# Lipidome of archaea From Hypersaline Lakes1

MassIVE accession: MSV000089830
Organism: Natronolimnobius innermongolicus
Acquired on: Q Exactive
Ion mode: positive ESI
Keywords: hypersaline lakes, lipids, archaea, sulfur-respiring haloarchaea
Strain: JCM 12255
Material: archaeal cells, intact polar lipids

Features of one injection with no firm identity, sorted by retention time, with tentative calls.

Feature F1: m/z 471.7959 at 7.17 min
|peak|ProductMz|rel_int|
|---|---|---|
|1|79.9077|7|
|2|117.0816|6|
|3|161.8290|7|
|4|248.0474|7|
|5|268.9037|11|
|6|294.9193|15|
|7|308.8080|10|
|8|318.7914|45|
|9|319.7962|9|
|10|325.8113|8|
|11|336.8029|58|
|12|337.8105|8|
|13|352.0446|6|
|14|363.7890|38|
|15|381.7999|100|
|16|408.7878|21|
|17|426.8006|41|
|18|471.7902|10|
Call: Likely inorganic or metal-containing ion. Confidence 0.80.

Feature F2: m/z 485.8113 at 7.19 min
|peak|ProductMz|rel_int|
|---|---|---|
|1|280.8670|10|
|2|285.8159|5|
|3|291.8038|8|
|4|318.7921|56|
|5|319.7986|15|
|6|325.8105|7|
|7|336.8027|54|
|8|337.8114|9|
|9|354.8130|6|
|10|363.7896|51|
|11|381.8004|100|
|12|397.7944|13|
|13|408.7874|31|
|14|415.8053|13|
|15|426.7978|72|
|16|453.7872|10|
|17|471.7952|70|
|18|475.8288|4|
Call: Likely inorganic or metal-containing ion. Confidence 0.80.

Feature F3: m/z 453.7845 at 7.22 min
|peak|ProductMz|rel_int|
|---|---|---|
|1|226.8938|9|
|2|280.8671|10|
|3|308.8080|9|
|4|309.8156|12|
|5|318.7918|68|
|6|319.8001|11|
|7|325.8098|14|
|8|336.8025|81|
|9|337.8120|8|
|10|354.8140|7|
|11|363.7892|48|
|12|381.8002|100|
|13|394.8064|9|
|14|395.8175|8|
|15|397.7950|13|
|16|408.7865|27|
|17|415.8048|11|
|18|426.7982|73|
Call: Likely inorganic or metal-containing ion. Confidence 0.80.

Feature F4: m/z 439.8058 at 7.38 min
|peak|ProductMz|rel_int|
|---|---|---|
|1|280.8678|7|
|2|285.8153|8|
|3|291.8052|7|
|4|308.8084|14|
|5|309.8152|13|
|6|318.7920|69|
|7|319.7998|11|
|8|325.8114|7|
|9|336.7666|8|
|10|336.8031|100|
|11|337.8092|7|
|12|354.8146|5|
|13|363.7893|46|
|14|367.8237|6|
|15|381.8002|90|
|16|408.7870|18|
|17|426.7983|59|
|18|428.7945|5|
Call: Likely inorganic or metal-containing ion. Confidence 0.80.

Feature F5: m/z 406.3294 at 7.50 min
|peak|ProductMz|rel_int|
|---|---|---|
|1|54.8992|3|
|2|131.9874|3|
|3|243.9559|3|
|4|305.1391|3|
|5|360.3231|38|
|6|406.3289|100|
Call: Composition C23H45NNaO3+; not identified further. This ion alone may not settle the call.

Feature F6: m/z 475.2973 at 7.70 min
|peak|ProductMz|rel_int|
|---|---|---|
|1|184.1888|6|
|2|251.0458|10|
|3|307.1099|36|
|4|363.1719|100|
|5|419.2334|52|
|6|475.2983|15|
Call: Composition C28H44O4P+; not identified further.

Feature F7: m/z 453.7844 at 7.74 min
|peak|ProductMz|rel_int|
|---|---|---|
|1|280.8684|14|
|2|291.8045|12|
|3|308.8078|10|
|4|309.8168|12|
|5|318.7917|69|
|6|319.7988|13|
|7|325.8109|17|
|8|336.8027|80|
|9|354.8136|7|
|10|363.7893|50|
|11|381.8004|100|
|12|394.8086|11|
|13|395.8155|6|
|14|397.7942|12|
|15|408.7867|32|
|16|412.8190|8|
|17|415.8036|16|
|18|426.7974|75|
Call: Likely inorganic or metal-containing ion. Confidence 0.80.

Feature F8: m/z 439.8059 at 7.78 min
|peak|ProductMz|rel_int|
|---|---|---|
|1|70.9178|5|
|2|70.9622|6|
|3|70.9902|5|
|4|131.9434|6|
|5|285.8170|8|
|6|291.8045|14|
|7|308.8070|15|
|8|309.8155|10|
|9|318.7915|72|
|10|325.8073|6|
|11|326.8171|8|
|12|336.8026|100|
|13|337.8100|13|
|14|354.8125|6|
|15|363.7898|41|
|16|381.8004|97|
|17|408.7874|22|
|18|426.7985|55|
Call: Likely inorganic or metal-containing ion. Confidence 0.80.

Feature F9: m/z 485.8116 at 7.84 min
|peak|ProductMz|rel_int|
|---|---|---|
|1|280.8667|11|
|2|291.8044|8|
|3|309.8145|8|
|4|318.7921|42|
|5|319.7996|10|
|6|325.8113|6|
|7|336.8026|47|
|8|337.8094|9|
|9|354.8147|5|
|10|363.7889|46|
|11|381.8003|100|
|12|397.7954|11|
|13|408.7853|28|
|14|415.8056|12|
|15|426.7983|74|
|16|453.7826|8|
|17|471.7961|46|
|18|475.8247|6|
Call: Likely inorganic or metal-containing ion. Confidence 0.80.

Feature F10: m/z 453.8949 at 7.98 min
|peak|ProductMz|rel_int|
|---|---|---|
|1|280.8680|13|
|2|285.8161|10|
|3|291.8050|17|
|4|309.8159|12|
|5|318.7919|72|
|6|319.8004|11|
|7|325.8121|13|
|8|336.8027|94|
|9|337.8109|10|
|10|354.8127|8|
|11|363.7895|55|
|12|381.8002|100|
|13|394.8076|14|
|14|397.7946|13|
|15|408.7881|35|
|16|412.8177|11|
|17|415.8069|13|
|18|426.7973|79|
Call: Likely inorganic or metal-containing ion. Confidence 0.80.

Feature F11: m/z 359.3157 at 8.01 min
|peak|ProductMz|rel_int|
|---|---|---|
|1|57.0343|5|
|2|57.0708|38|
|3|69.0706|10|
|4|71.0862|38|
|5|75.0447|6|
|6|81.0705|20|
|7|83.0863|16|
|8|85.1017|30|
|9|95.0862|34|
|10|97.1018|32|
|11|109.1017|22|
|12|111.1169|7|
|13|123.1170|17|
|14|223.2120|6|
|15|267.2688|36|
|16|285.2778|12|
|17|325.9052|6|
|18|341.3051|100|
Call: Probably MG 18:0, C21H42O4, as [M+H]+. Confidence 0.75.
Peak formulas, by exact mass: 57.0343 C3H5O+; 57.0708 C4H9+; 69.0706 C5H9+; 71.0862 C5H11+; 75.0447 C3H7O2+; 81.0705 C6H9+; 83.0863 C6H11+; 85.1017 C6H13+; 95.0862 C7H11+; 97.1018 C7H13+; 109.1017 C8H13+; 111.1169 C8H15+; 123.1170 C9H15+; 267.2688 C18H35O+ (C3H8O3 lost)

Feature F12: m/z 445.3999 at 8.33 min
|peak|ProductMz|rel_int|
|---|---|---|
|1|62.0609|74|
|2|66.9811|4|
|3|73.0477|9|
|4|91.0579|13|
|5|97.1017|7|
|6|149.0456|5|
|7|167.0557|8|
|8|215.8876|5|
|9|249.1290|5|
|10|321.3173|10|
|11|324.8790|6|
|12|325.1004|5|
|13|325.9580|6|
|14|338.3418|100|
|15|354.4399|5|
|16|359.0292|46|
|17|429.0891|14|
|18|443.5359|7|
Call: Fragments with one fitting formula: 149.0456 C5H9O5+, 97.1017 C7H13+.

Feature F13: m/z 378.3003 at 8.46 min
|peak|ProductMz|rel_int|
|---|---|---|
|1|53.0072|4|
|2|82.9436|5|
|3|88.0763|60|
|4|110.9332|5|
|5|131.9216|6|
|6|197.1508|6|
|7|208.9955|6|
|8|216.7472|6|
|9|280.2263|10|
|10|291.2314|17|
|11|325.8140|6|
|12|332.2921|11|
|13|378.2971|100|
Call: Formula candidates: C23H40NO3+ 0.23. Fragments with one fitting formula: 88.0763 C4H10NO+.

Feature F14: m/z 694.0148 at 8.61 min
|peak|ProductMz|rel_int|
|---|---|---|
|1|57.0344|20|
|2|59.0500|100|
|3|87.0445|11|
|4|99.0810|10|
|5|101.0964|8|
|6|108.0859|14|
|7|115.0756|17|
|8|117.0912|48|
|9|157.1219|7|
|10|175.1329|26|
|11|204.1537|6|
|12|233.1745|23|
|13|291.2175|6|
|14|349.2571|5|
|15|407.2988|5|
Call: Fragments with one fitting formula: 117.0912 C6H13O2+, 115.0756 C6H11O2+, 101.0964 C6H13O+, 99.0810 C6H11O+, 87.0445 C4H7O2+, 59.0500 C3H7O+.

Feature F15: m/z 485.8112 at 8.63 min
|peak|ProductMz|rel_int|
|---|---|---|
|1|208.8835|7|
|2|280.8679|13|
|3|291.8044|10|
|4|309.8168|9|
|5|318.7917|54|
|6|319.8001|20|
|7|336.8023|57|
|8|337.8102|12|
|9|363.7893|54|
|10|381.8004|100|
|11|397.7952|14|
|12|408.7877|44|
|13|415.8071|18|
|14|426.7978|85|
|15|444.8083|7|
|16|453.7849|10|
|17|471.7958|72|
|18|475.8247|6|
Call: Likely inorganic or metal-containing ion. Confidence 0.80.

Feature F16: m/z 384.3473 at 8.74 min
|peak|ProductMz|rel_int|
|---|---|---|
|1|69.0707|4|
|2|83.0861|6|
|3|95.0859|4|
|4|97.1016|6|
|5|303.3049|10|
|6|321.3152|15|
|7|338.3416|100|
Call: Composition C23H46NO3+; not identified further.

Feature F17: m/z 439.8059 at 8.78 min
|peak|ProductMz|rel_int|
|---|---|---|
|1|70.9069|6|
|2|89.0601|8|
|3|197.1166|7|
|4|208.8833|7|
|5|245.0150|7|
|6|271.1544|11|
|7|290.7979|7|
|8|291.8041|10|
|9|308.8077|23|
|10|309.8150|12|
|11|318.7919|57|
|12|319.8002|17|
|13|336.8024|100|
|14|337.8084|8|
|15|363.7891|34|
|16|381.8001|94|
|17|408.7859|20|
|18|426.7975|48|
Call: Likely inorganic or metal-containing ion. Confidence 0.80.

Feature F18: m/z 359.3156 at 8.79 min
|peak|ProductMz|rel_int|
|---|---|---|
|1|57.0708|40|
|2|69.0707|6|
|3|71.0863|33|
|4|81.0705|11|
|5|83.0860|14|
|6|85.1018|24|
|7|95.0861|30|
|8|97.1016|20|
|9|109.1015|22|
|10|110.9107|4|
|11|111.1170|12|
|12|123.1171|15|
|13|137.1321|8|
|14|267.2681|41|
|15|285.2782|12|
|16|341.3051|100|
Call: Probably MG 18:0, C21H42O4, as [M+H]+. Confidence 0.75.
Peak formulas, by exact mass: 57.0708 C4H9+; 69.0707 C5H9+; 71.0863 C5H11+; 81.0705 C6H9+; 83.0860 C6H11+; 85.1018 C6H13+; 95.0861 C7H11+; 97.1016 C7H13+; 109.1015 C8H13+; 111.1170 C8H15+; 123.1171 C9H15+

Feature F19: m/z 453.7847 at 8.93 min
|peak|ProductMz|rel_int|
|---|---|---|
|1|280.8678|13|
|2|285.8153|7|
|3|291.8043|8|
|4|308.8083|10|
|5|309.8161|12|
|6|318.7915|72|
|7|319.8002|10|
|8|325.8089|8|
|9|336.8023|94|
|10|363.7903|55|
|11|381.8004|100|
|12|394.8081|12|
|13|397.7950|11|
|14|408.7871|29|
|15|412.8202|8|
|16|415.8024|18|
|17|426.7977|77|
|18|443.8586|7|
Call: Likely inorganic or metal-containing ion. Confidence 0.80.

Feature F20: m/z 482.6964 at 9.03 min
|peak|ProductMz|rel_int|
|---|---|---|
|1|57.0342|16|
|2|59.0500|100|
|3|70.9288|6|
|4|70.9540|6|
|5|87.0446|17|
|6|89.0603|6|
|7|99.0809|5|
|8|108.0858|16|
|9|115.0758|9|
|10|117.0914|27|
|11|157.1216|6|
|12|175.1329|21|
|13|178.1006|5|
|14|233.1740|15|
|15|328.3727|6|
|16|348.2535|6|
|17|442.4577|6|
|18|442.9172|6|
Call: Fragments with one fitting formula: 117.0914 C6H13O2+, 115.0758 C6H11O2+, 99.0809 C6H11O+, 89.0603 C4H9O2+, 87.0446 C4H7O2+, 57.0342 C3H5O+.

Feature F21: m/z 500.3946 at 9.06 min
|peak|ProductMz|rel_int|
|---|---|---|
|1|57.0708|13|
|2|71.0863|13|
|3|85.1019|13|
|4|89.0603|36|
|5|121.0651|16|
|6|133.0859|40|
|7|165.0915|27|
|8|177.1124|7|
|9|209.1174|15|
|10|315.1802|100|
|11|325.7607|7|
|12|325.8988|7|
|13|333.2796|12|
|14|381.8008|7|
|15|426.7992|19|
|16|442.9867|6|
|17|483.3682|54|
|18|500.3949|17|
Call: C28H54NO6+; most likely C28H50O6 as [M+NH4]+. No structure assigned.

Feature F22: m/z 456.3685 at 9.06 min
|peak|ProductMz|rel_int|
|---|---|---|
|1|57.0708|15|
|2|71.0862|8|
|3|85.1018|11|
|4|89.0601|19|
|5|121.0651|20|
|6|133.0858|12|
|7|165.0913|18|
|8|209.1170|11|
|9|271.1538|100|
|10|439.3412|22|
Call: Ion formula probably C26H50NO5+. This ion alone may not settle the call.

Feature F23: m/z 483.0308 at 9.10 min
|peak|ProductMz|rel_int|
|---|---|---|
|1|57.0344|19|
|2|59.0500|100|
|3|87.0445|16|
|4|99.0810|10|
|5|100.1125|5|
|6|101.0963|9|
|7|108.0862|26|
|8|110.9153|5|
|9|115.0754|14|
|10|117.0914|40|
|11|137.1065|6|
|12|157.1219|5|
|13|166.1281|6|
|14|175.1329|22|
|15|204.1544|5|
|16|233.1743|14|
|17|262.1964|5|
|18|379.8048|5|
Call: Fragments with one fitting formula: 117.0914 C6H13O2+, 101.0963 C6H13O+, 99.0810 C6H11O+, 87.0445 C4H7O2+.

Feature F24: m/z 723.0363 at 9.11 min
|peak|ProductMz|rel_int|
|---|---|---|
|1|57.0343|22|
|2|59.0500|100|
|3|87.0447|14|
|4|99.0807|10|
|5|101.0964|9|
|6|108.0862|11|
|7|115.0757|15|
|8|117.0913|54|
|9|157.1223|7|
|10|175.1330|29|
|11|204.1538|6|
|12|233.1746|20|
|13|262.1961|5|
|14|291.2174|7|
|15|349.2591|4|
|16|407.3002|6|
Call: Fragments with one fitting formula: 117.0913 C6H13O2+, 115.0757 C6H11O2+, 101.0964 C6H13O+, 99.0807 C6H11O+, 87.0447 C4H7O2+.

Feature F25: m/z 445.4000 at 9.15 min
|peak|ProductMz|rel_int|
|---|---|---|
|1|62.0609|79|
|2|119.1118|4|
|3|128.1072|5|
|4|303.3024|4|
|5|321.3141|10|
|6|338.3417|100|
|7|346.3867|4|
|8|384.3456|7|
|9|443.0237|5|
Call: Fragments with one fitting formula: 128.1072 C7H14NO+, 62.0609 C2H8NO+.
